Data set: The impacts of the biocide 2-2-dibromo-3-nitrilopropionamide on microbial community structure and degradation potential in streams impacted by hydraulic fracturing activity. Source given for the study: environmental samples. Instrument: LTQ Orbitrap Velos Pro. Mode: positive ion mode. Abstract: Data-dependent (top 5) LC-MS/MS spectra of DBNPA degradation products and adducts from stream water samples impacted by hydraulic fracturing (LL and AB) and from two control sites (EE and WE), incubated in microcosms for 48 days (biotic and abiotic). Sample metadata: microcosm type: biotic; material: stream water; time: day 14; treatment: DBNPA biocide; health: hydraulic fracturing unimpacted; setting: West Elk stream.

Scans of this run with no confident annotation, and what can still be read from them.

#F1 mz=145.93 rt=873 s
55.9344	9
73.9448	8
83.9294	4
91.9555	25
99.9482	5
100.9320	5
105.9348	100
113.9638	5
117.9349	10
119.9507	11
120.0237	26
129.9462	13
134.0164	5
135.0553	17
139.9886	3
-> Reads as inorganic or metal-containing ion.

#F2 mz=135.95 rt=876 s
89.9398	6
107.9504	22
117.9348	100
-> Reads as inorganic or metal-containing ion.

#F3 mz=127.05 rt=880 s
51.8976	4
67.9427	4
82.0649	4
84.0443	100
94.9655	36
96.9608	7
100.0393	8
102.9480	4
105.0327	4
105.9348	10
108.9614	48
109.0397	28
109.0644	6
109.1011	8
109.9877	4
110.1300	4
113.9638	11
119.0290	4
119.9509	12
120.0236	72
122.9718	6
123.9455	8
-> No confident formula. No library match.

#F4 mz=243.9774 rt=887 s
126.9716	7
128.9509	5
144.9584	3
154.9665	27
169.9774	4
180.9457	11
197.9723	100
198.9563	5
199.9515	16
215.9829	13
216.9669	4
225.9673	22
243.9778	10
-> Reads as inorganic or metal-containing ion.

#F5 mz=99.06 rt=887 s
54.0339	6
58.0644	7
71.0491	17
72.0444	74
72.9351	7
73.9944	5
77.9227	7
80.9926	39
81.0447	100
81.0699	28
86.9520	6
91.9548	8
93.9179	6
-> No confident formula. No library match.

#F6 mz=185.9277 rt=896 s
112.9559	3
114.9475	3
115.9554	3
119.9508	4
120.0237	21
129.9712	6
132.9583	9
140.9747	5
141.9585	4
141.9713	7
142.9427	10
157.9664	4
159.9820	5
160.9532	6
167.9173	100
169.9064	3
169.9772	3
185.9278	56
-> Reads as inorganic or metal-containing ion.

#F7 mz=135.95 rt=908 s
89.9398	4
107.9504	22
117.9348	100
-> Reads as inorganic or metal-containing ion.

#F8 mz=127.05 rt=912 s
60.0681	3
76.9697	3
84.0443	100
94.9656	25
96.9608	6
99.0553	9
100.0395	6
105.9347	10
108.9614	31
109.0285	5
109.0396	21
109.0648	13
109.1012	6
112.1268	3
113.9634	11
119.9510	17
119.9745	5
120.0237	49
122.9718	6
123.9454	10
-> No confident formula. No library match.

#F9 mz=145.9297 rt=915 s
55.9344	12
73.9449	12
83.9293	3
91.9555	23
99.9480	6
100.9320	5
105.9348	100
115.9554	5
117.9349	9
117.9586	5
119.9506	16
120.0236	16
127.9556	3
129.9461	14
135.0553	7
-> Reads as inorganic or metal-containing ion.

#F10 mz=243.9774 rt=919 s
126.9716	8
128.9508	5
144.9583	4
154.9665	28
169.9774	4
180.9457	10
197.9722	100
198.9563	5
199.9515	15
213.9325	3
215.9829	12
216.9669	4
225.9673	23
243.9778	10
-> Reads as inorganic or metal-containing ion.

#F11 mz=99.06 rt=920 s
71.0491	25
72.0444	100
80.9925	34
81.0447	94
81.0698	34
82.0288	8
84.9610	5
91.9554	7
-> No confident formula. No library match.

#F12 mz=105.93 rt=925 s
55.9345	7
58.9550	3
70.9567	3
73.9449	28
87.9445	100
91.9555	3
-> Reads as inorganic or metal-containing ion.

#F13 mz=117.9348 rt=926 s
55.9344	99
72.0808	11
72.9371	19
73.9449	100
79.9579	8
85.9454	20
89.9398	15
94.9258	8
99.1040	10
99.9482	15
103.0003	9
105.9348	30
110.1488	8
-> Reads as inorganic or metal-containing ion.

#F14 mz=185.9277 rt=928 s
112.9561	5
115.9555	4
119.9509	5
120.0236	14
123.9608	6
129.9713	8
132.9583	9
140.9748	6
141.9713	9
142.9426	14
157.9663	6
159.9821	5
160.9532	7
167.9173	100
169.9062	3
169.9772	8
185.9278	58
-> Reads as inorganic or metal-containing ion.

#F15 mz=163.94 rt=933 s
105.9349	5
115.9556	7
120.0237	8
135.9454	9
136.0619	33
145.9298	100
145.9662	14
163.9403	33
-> Reads as inorganic or metal-containing ion.

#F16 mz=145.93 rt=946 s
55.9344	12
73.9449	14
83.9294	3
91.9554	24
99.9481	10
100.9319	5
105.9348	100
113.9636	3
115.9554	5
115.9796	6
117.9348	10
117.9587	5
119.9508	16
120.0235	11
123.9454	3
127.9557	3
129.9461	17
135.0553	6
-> Reads as inorganic or metal-containing ion.

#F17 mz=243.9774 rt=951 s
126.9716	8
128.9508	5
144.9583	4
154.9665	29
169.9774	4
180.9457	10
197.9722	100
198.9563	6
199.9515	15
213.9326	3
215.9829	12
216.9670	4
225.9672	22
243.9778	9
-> Reads as inorganic or metal-containing ion.

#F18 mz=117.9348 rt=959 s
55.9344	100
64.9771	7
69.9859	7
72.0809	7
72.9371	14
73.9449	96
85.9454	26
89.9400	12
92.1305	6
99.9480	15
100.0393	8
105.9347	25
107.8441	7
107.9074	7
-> Reads as inorganic or metal-containing ion.

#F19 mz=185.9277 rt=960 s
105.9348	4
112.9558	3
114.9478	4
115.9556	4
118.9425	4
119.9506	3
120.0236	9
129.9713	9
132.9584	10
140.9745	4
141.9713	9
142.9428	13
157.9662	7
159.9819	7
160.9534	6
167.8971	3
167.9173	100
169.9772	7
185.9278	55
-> Reads as inorganic or metal-containing ion.

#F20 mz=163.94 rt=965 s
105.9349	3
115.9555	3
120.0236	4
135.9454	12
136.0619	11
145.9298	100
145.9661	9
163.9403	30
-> Reads as inorganic or metal-containing ion.

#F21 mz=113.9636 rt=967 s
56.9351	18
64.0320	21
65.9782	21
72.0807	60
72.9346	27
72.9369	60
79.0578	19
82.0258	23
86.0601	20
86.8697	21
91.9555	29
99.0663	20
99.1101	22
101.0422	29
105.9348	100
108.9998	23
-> No confident formula. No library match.

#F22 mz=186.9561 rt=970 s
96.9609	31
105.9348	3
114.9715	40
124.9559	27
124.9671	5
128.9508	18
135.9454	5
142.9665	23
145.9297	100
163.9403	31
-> Reads as inorganic or metal-containing ion.
